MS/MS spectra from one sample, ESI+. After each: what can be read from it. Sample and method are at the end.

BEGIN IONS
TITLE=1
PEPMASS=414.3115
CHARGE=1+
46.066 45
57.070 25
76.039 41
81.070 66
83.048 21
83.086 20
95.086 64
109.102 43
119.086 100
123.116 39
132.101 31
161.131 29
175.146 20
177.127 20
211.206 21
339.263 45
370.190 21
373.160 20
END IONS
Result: By mass alone: 123.116 C9H15+, 119.086 C9H11+, 109.102 C8H13+, 95.086 C7H11+, 83.086 C6H11+, 81.070 C6H9+, 76.039 C2H6NO2+, 57.070 C4H9+.

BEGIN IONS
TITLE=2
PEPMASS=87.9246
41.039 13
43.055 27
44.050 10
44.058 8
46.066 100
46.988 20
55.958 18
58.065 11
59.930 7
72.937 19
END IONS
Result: Unassigned.

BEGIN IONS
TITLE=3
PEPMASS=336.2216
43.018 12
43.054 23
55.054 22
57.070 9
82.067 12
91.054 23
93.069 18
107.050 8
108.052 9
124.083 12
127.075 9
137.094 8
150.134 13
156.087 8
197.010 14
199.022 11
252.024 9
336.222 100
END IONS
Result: By mass alone: 107.050 C7H7O+, 91.054 C7H7+, 57.070 C4H9+, 55.054 C4H7+, 43.054 C3H7+, 43.018 C2H3O+.

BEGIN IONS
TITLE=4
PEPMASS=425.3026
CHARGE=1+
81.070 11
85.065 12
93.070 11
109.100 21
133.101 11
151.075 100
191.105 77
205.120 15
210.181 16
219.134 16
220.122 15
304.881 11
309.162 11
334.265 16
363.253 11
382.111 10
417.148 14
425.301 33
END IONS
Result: By mass alone: 133.101 C10H13+, 93.070 C7H9+, 81.070 C6H9+.

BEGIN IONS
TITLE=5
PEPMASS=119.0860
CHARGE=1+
41.039 7 C3H5+
45.053 18
45.978 7
55.019 8
59.072 9
60.078 13
60.988 7
61.928 9
62.982 41
65.039 27 C5H5+
73.084 6
88.076 7
91.054 100 C7H7+
95.016 7
101.116 21
103.054 13 C8H7+
117.070 14
119.086 15 precursor
END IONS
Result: Tentative composition C9H11+.

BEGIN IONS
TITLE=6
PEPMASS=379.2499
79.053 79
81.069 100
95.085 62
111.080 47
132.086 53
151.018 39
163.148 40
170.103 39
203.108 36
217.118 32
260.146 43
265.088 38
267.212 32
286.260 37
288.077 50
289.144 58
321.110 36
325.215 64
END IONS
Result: By mass alone: 163.148 C12H19+, 95.085 C7H11+, 81.069 C6H9+.

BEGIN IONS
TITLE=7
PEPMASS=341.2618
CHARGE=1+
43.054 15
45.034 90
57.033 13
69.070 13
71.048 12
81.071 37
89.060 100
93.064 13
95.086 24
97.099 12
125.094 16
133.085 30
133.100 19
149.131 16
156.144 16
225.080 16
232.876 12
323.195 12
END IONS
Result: By mass alone: 95.086 C7H11+, 89.060 C4H9O2+, 81.071 C6H9+, 69.070 C5H9+, 57.033 C3H5O+, 45.034 C2H5O+, 43.054 C3H7+.

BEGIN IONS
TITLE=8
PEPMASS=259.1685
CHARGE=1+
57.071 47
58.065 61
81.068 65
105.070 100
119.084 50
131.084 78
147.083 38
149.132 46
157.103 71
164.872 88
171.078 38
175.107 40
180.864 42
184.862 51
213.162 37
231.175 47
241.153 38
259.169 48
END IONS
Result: Tentative composition C17H23O2+. Much of the strong signal is not assigned to this ion.

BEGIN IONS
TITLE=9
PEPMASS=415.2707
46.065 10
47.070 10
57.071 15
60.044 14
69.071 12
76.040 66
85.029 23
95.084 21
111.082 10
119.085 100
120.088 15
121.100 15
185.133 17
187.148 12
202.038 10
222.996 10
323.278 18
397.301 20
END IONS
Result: By mass alone: 119.085 C9H11+, 85.029 C4H5O2+, 76.040 C2H6NO2+, 69.071 C5H9+, 60.044 C2H6NO+, 57.071 C4H9+, 46.065 C2H8N+.

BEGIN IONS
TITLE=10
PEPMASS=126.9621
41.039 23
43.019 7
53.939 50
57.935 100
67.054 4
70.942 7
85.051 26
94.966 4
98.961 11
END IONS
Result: Likely inorganic or metal-containing ion.

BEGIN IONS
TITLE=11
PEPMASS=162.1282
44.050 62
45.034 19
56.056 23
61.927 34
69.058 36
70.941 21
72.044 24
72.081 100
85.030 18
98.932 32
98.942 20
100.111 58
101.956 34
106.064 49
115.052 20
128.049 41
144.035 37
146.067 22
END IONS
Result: C11H16N+; most likely C11H15N as [M+H]+. No structure assigned. Much of the strong signal is not assigned to this ion.

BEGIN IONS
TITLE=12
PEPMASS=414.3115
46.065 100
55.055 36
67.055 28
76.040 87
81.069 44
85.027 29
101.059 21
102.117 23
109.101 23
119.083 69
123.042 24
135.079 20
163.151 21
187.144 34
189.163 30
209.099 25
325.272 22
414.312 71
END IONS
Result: By mass alone: 109.101 C8H13+, 76.040 C2H6NO2+, 67.055 C5H7+, 55.055 C4H7+, 46.065 C2H8N+.

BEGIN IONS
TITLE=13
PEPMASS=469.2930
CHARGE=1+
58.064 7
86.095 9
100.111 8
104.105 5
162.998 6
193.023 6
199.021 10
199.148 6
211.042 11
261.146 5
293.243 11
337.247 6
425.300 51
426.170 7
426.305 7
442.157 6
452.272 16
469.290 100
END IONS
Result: Mass differences fit CO2 to 425.300. By mass alone: 100.111 C6H14N+, 86.095 C5H12N+, 58.064 C3H8N+.

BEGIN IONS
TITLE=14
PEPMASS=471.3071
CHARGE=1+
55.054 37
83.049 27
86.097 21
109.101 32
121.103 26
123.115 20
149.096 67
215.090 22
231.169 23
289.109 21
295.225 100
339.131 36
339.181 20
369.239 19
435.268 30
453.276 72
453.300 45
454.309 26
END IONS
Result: By mass alone: 109.101 C8H13+, 86.097 C5H12N+, 55.054 C4H7+.

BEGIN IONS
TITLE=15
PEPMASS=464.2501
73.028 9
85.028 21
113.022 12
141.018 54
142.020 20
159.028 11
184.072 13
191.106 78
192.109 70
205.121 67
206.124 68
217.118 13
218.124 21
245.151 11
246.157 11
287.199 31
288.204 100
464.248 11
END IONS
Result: By mass alone: 85.028 C4H5O2+, 73.028 C3H5O2+.

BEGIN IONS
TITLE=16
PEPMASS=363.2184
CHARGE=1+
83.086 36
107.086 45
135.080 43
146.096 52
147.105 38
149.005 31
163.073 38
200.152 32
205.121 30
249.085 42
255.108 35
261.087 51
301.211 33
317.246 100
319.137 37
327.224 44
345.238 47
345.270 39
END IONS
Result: By mass alone: 107.086 C8H11+, 83.086 C6H11+.

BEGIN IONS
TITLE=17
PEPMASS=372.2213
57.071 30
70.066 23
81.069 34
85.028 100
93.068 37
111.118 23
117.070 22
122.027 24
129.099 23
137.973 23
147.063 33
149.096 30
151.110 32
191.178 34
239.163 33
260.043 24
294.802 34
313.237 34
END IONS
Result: By mass alone: 117.070 C9H9+, 85.028 C4H5O2+, 70.066 C4H8N+.

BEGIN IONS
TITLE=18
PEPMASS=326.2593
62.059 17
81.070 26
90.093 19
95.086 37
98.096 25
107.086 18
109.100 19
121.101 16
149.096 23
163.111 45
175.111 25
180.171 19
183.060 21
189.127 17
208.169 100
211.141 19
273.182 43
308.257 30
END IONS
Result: By mass alone: 121.101 C9H13+, 107.086 C8H11+, 98.096 C6H12N+, 95.086 C7H11+, 81.070 C6H9+, 62.059 C2H8NO+.

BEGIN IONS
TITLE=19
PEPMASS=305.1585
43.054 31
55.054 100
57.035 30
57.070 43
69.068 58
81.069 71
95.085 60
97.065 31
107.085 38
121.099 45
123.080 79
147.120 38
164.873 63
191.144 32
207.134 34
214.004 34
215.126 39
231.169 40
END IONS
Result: By mass alone: 95.085 C7H11+, 57.070 C4H9+, 55.054 C4H7+, 43.054 C3H7+. Formula candidates: C14H25O7+ (53% of fragment height).

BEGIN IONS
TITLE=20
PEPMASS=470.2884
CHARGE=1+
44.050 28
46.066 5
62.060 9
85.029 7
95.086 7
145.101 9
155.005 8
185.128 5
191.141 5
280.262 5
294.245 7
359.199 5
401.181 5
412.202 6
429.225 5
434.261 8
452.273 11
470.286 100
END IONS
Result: By mass alone: 145.101 C11H13+, 95.086 C7H11+, 85.029 C4H5O2+, 62.060 C2H8NO+, 46.066 C2H8N+, 44.050 C2H6N+.

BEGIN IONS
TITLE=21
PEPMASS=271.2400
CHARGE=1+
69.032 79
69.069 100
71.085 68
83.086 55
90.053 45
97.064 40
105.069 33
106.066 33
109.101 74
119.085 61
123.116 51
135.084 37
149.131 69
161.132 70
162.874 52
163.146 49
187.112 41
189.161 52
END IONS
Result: By mass alone: 161.132 C12H17+, 123.116 C9H15+, 119.085 C9H11+, 109.101 C8H13+, 105.069 C8H9+, 83.086 C6H11+, 71.085 C5H11+, 69.069 C5H9+. Formula candidates: C15H31N2O2+ (73% of fragment height).

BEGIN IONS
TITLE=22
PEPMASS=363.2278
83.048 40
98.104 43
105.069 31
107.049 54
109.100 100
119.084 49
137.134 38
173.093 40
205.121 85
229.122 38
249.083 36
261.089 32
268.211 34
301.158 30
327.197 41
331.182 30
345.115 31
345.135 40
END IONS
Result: No annotation.

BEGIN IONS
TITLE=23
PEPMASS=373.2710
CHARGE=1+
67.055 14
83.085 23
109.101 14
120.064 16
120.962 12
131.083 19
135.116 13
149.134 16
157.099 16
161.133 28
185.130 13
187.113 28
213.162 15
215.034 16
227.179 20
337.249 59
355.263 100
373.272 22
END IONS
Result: Mass differences fit 2 H2O to 337.249. By mass alone: 161.133 C12H17+, 109.101 C8H13+, 83.085 C6H11+, 67.055 C5H7+. Formula candidates: C22H38NaO3+ (67% of fragment height).

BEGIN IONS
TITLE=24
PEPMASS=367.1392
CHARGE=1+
85.029 5 C4H5O2+
149.058 10
191.106 100 C12H15O2+
211.091 17
END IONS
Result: Tentative composition C18H23O8+.

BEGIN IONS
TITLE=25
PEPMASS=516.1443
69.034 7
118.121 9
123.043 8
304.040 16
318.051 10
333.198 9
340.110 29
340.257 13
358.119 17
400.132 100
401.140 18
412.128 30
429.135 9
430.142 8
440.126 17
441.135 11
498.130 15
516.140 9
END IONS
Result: Mass differences fit H2O to 498.130, C6H8O6 to 340.110. By mass alone: 69.034 C4H5O+. Formula candidates: C24H26N3O8S+ (88% of fragment height).

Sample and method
Species: Homo sapiens
Mass spectrometer: 6545 Q-TOF LC/MS
Dataset: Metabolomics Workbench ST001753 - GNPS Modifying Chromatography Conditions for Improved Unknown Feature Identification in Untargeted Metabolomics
Tags: GNPS
Accession: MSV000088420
